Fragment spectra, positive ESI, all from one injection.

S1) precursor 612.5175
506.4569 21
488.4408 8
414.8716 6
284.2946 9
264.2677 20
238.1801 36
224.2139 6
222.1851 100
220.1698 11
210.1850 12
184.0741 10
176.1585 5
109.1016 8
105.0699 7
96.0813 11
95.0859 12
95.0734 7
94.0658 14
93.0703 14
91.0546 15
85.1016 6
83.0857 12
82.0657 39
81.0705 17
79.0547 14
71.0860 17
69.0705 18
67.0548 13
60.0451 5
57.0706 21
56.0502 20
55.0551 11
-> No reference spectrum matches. Candidate ion formulas, none certain: C36H70NO6+ 0.86. Under C36H70NO6+: fragments: 506.4569 C32H60NO3+, 284.2946 C18H38NO+, 238.1801 C14H24NO2+, 222.1851 C14H24NO+, 220.1698 C14H22NO+, 210.1850 C13H24NO+, 109.1016 C8H13+, 105.0699 C8H9+, 95.0859 C7H11+, 93.0703 C7H9+, 91.0546 C7H7+, 85.1016 C6H13+, 83.0857 C6H11+, 81.0705 C6H9+, 79.0547 C6H7+, 71.0860 C5H11+, 69.0705 C5H9+, 67.0548 C5H7+, 57.0706 C4H9+, 55.0551 C4H7+. RT = 224 s

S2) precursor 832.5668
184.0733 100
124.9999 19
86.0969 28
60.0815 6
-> Ion formula probably C44H83NO11P+. Likely class: Glycerophospholipids. RT = 221 s.
Annotated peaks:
184.0733 C5H15NO4P+
124.9999 C2H6O4P+
86.0969 C5H12N+
60.0815 C3H10N+

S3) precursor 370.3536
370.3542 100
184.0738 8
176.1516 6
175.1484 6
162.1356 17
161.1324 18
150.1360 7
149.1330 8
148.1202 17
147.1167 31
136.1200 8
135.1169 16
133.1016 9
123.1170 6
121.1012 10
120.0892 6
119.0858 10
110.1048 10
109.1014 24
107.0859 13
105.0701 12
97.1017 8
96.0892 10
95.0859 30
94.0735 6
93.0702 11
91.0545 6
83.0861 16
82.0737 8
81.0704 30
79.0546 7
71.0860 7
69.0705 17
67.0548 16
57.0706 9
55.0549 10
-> Composition C27H45+; not identified further. What was isolated is the M+1 isotope of that ion. RT = 225 s

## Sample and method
Source: Golden Syrian hamster
Mass spectrometer: Q Exactive Plus
Health: infected with Leishmania donovani
Treatment: antibiotics
Method: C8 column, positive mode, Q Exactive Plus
Material: gut
Data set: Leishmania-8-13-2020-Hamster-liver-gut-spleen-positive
